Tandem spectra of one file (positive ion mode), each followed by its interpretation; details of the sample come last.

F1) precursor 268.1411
86.097:130[C5H12N+ loss of C6H6N4O3] 132.102:114[C6H14NO2+ loss of C5H4N4O] 137.046:999[C5H5N4O+ loss of C6H13NO2]
Result: Likely formula C11H17N5O3 ([M+H]+, ion C11H18N5O3+). Likely class: Carboxylic acids and derivatives. A better scan would help confirm this. RT = 0.9 min

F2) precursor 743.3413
70.066:235[C4H8N+] 84.045:129[C4H6NO+] 84.082:405[C5H10N+] 129.066:119[C5H9N2O2+] 129.103:999[C6H13N2O+] 150.059:77[C5H12NO2S+] 195.113:118 205.098:56 240.135:109[C11H18N3O3+] 247.112:132 497.237:46
Result: Likely formula C31H50N8O11S ([M+H]+, ion C31H51N8O11S+). Likely class: Polypeptides. RT = 1.5 min.
Chance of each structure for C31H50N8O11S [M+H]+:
CSCCC(NC(=O)C1CCCN1C(=O)C(CCC(=O)O)NC(=O)C(CCCCN)NC(=O)C(CCC(N)=O)NC(=O)C1CCC(=O)N1)C(=O)O (in silico) 0.17
something else 0.83

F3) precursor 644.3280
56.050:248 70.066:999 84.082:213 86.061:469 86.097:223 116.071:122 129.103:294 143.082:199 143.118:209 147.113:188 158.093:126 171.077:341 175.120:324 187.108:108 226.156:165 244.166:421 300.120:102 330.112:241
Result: Low-mass fragments fit 171.077 C7H11N2O3+, 158.093 C6H12N3O2+, 147.113 C6H15N2O2+, 143.118 C7H15N2O+, 143.082 C6H11N2O2+, 129.103 C6H13N2O+, 116.071 C5H10NO2+, 86.097 C5H12N+, 86.061 C4H8NO+, 84.082 C5H10N+. Commonly read as 86.097 (leucine or isoleucine immonium), 84.082 (lysine or pipecolate immonium), though other structures fit. RT = 1.1 min

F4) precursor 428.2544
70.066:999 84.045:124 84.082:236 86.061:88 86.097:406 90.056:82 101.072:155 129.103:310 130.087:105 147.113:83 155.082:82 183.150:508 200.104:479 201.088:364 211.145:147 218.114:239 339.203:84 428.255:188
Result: Low-mass fragments fit 155.082 C7H11N2O2+, 147.113 C6H15N2O2+, 130.087 C6H12NO2+, 129.103 C6H13N2O+, 101.072 C4H9N2O+, 90.056 C3H8NO2+, 86.097 C5H12N+, 86.061 C4H8NO+, 84.082 C5H10N+, 84.045 C4H6NO+. Commonly read as 86.097 (leucine or isoleucine immonium), 84.082 (lysine or pipecolate immonium), though other structures fit. RT = 1.2 min

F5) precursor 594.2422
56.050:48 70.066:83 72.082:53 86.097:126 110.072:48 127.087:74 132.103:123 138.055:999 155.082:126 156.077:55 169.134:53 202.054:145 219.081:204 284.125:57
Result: Low-mass fragments fit 169.134 C9H17N2O+, 156.077 C6H10N3O2+, 155.082 C7H11N2O2+, 138.055 C7H8NO2+, 132.103 C6H14NO2+, 127.087 C6H11N2O+, 86.097 C5H12N+. Tentative formulas, best first: C26H36N5O11+ (84% of fragment height). RT = 1.6 min

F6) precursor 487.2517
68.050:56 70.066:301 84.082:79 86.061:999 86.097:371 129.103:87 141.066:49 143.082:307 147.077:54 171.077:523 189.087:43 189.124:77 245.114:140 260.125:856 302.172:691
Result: Low-mass fragments fit 171.077 C7H11N2O3+, 147.077 C5H11N2O3+, 143.082 C6H11N2O2+, 129.103 C6H13N2O+, 86.097 C5H12N+, 86.061 C4H8NO+, 84.082 C5H10N+. Commonly read as 86.097 (leucine or isoleucine immonium), though other structures fit. RT = 1.7 min

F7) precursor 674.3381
70.066:212[C4H8N+] 72.082:58[C4H10N+] 84.082:999[C5H10N+] 101.108:64[C5H13N2+] 129.103:249[C6H13N2O+] 183.150:53[C10H19N2O+] 187.108:51[C8H15N2O3+] 203.103:158[C8H15N2O4+] 240.135:72[C11H18N3O3+] 258.146:67[C11H20N3O4+]
Result: Best ion formula, uncertain: C28H48N7O12+. A better scan would help confirm this. RT = 1.0 min

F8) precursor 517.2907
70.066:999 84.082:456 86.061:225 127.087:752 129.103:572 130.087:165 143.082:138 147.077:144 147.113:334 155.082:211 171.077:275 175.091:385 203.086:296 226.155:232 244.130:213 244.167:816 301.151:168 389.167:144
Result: Low-mass fragments fit 171.077 C7H11N2O3+, 155.082 C7H11N2O2+, 147.113 C6H15N2O2+, 147.077 C5H11N2O3+, 143.082 C6H11N2O2+, 130.087 C6H12NO2+, 129.103 C6H13N2O+, 127.087 C6H11N2O+, 86.061 C4H8NO+, 84.082 C5H10N+. Commonly read as 84.082 (lysine or pipecolate immonium), though other structures fit. RT = 0.9 min

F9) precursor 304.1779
70.066:110[C4H8N+] 72.082:74[C4H10N+] 74.061:60[C3H8NO+] 86.097:284[C5H12N+] 98.061:94[C5H8NO+] 100.076:54[C5H10NO+] 120.081:63[C8H10N+ loss of C7H12N4O2] 127.087:45[C6H11N2O+ loss of C9H11N3O] 132.102:72[C6H14NO2+ loss of C9H8N4] 145.098:155[C6H13N2O2+ loss of C9H9N3] 157.134:48[C8H17N2O+ loss of C7H5N3O] 173.093:98 201.124:82 217.134:291[C13H17N2O+ loss of C2H5N3O] 244.145:65[C14H18N3O+ loss of CH4N2O] 245.129:999[C14H17N2O2+ loss of CH5N3] 287.151:149[C15H19N4O2+ loss of NH3] 304.178:980[precursor]
Result: Best ion formula, uncertain: C15H22N5O2+. RT = 1.3 min.
Chance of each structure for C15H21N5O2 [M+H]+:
N=C(N)NCCCC1NC(=O)C(Cc2ccccc2)NC1=O 0.18
something else 0.82

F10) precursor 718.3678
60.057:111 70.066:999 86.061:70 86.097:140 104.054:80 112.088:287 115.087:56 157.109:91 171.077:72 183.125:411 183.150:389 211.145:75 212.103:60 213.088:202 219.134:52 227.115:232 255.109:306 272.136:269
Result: Low-mass fragments fit 171.077 C7H11N2O3+, 157.109 C6H13N4O+, 115.087 C5H11N2O+, 112.088 C5H10N3+, 86.097 C5H12N+, 86.061 C4H8NO+. RT = 1.6 min

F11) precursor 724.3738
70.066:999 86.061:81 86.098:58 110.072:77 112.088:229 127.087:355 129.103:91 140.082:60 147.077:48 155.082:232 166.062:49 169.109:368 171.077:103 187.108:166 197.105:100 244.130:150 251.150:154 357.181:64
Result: Low-mass fragments fit 171.077 C7H11N2O3+, 169.109 C7H13N4O+, 155.082 C7H11N2O2+, 140.082 C6H10N3O+, 129.103 C6H13N2O+, 127.087 C6H11N2O+, 112.088 C5H10N3+. RT = 0.9 min

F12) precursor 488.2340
70.066:999[C4H8N+] 72.082:119[C4H10N+] 84.082:162[C5H10N+] 86.061:835[C4H8NO+] 86.097:445[C5H12N+] 120.081:191[C8H10N+] 129.103:373[C6H13N2O+] 130.050:90[C5H8NO3+] 143.082:272[C6H11N2O2+] 143.118:200[C7H15N2O+] 147.077:155[C5H11N2O3+] 171.077:390[C7H11N2O3+] 205.083:139[C7H13N2O5+] 217.134:189[C13H17N2O+] 244.130:187[C10H18N3O4+] 244.166:109[C11H22N3O3+] 245.129:95[C14H17N2O2+] 318.130:812[C12H20N3O7+ loss of C8H14N2O2]
Result: Tentatively CC(C)CC(NC(=O)CN)C(=O)N1CC(O)CC1C(=O)NCC(=O)NC(CCC(=O)O)C(=O)O or a related isomer (C20H33N5O9, [M+H]+). RT = 1.4 min.
Chance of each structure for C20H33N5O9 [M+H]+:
CC(C)CC(NC(=O)CN)C(=O)N1CC(O)CC1C(=O)NCC(=O)NC(CCC(=O)O)C(=O)O 0.24
something else 0.76

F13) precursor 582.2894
70.066:999[C4H8N+] 86.061:60[C4H8NO+] 127.087:87[C6H11N2O+] 155.082:60[C7H11N2O2+] 187.108:255[C8H15N2O3+] 226.119:46[C10H16N3O3+] 244.130:42[C10H18N3O4+] 268.130:54[C12H18N3O4+] 357.178:77[C15H25N4O6+] 454.231:140[C20H32N5O7+ loss of C5H8N2O2]
Result: Best ion formula, uncertain: C25H40N7O9+. RT = 1.1 min

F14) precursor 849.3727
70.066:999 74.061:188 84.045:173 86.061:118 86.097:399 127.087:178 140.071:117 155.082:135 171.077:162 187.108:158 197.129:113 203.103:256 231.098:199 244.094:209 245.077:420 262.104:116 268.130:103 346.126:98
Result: Low-mass fragments fit 171.077 C7H11N2O3+, 155.082 C7H11N2O2+, 140.071 C7H10NO2+, 127.087 C6H11N2O+, 86.097 C5H12N+, 86.061 C4H8NO+, 84.045 C4H6NO+. Commonly read as 86.097 (leucine or isoleucine immonium), 84.045 (glutamate or glutamine fragment), though other structures fit. RT = 1.8 min

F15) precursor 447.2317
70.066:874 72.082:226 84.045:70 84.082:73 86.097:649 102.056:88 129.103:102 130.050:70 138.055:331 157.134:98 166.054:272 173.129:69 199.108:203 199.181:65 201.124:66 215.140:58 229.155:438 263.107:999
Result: Low-mass fragments fit 173.129 C8H17N2O2+, 157.134 C8H17N2O+, 138.055 C7H8NO2+, 130.050 C5H8NO3+, 129.103 C6H13N2O+, 102.056 C4H8NO2+, 86.097 C5H12N+, 84.082 C5H10N+, 84.045 C4H6NO+. Commonly read as 86.097 (leucine or isoleucine immonium), though other structures fit. RT = 1.4 min

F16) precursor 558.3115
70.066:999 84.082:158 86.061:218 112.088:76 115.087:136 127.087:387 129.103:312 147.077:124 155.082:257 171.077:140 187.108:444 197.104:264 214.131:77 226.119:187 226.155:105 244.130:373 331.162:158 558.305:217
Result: Low-mass fragments fit 171.077 C7H11N2O3+, 155.082 C7H11N2O2+, 147.077 C5H11N2O3+, 129.103 C6H13N2O+, 127.087 C6H11N2O+, 115.087 C5H11N2O+, 112.088 C5H10N3+, 86.061 C4H8NO+, 84.082 C5H10N+. Commonly read as 84.082 (lysine or pipecolate immonium), though other structures fit. RT = 0.8 min

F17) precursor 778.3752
70.066:999[C4H8N+] 86.061:166[C4H8NO+] 114.056:47[C5H8NO2+] 127.087:944[C6H11N2O+] 139.087:48[C7H11N2O+] 142.051:61[C6H8NO3+] 143.082:64[C6H11N2O2+] 155.082:366[C7H11N2O2+] 167.082:51[C8H11N2O2+] 171.077:214[C7H11N2O3+] 187.108:230[C8H15N2O3+] 211.108:62[C10H15N2O3+] 228.098:53[C9H14N3O4+] 250.119:86[C12H16N3O3+] 268.130:123[C12H18N3O4+] 325.152:70 357.178:82 454.231:88
Result: Best ion formula, uncertain: C34H52N9O12+. The call may need more than this one scan. RT = 1.5 min

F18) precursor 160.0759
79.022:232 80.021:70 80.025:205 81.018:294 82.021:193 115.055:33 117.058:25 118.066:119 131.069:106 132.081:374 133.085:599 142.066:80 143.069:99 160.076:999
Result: The ion is C10H10NO+. RT = 1.6 min

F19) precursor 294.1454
101.072:299[C4H9N2O+ loss of C10H11NO3] 120.081:999[C8H10N+ loss of C6H10N2O4] 129.066:209[C5H9N2O2+ loss of C9H11NO2] 166.087:916[C9H12NO2+ loss of C5H8N2O2] 177.103:156[C10H13N2O+ loss of C4H7NO3] 223.108:288[C11H15N2O3+ loss of C3H5NO]
Result: Likely Ala-Gly-Phe, CC(N)C(=O)NCC(=O)NC(Cc1ccccc1)C(=O)O or a close isomer (C14H19N3O4, [M+H]+). Likely class: Polypeptides. RT = 1.5 min.
Chance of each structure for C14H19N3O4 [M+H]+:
Ala-Gly-Phe, CC(N)C(=O)NCC(=O)NC(Cc1ccccc1)C(=O)O 0.75
something else 0.25

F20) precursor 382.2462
86.097:137[C5H12N+] 110.072:999[C5H8N3+] 120.081:55[C8H10N+] 138.067:56[C6H8N3O+] 156.077:80[C6H10N3O2+] 166.062:453[C7H8N3O2+] 178.134:121[C10H16N3+] 189.088:64[C7H13N2O4+ loss of C11H19N3] 217.082:40 223.156:216[C11H19N4O+ loss of C7H13NO3] 234.124:292[C12H16N3O2+ loss of C6H16N2O2] 251.151:705[C12H19N4O2+ loss of C6H13NO2] 269.162:460[C12H21N4O3+ loss of C6H11NO] 382.246:115[precursor]
Result: Tentatively CCC(C)C(N)C(=O)NC(Cc1cnc[nH]1)C(=O)NC(CC(C)C)C(=O)O or a related isomer (C18H31N5O4, [M+H]+). RT = 1.6 min.
Chance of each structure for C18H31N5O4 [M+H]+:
CC(C)CC(N)C(=O)NC(Cc1cnc[nH]1)C(=O)NC(CC(C)C)C(=O)O 0.15
CCC(C)C(NC(=O)C(Cc1cnc[nH]1)NC(=O)C(N)CC(C)C)C(=O)O 0.09
CCC(C)C(N)C(=O)NC(Cc1cnc[nH]1)C(=O)NC(CC(C)C)C(=O)O 0.05
CCC(C)C(N)C(=O)NC(Cc1cnc[nH]1)C(=O)NC(C(=O)O)C(C)CC 0.04
something else 0.67

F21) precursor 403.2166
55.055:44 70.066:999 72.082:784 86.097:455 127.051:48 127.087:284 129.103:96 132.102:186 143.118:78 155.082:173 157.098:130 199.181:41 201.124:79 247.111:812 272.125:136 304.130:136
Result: Low-mass fragments fit 157.098 C7H13N2O2+, 155.082 C7H11N2O2+, 143.118 C7H15N2O+, 132.102 C6H14NO2+, 129.103 C6H13N2O+, 127.087 C6H11N2O+, 86.097 C5H12N+. Commonly read as 86.097 (leucine or isoleucine immonium), though other structures fit. RT = 1.9 min

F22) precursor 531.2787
68.050:50[C4H6N+] 70.066:168[C4H8N+] 72.082:324[C4H10N+] 74.061:105[C3H8NO+] 86.061:624[C4H8NO+] 86.097:139[C5H12N+] 129.103:185[C6H13N2O+] 143.082:333[C6H11N2O2+] 157.098:45[C7H13N2O2+] 171.077:999[C7H11N2O3+] 189.124:64[C8H17N2O3+] 205.119:51[C8H17N2O4+] 242.151:91[C11H20N3O3+] 270.146:266[C12H20N3O4+] 302.172:631[C13H24N3O5+] 375.189:362[C15H27N4O7+ loss of C7H12N2O2]
Result: Likely formula C22H38N6O9 ([M+H]+, ion C22H39N6O9+). Likely class: Carboxylic acids and derivatives. A better scan would help confirm this. RT = 1.7 min

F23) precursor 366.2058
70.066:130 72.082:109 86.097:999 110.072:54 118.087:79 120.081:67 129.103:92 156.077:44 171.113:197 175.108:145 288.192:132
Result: Low-mass fragments fit 171.113 C8H15N2O2+, 129.103 C6H13N2O+, 120.081 C8H10N+, 118.087 C5H12NO2+, 110.072 C5H8N3+, 86.097 C5H12N+. Commonly read as 86.097 (leucine or isoleucine immonium), though other structures fit. RT = 1.9 min

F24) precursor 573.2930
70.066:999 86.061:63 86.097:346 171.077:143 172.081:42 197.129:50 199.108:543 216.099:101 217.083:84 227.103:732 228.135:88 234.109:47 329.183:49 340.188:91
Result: Low-mass fragments fit 171.077 C7H11N2O3+, 86.097 C5H12N+, 86.061 C4H8NO+. Commonly read as 86.097 (leucine or isoleucine immonium), though other structures fit. RT = 1.5 min

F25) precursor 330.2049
70.066:999[C4H8N+] 74.061:48[C3H8NO+] 86.097:247[C5H12N+] 116.071:143[C5H10NO2+] 171.113:123[C8H15N2O2+ loss of C7H13NO3] 183.150:86[C10H19N2O+ loss of C5H9NO4] 187.145:47[C9H19N2O2+ loss of C6H9NO3] 199.108:144[C9H15N2O3+ loss of C6H13NO2] 211.145:75[C11H19N2O2+ loss of C4H9NO3] 215.140:45[C10H19N2O3+ loss of C5H9NO2] 217.119:557[C9H17N2O4+ loss of C6H11NO] 233.150:66[C10H21N2O4+ loss of C5H7NO] 330.203:102[precursor]
Result: Tentatively Ile-Pro-Thr, CCC(C)C(N)C(=O)N1CCCC1C(=O)NC(C(=O)O)C(C)O or a related isomer (C15H27N3O5, [M+H]+). Likely class: Carboxylic acids and derivatives. RT = 1.2 min.
Chance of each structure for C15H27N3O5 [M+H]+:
Ile-Pro-Thr, CCC(C)C(N)C(=O)N1CCCC1C(=O)NC(C(=O)O)C(C)O 0.60
Leu-Pro-Thr, CC(C)CC(N)C(=O)N1CCCC1C(=O)NC(C(=O)O)C(C)O 0.12
something else 0.28

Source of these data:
Species: Bifidobacterium longum
Acquired on: Q Exactive
This injection: extract: methanol-water 1:1; treatment: no chemical mixture (control); strain: ATCC 15697; time: 24 h; method: C18 reverse phase, positive ESI, Q Exactive
Dataset: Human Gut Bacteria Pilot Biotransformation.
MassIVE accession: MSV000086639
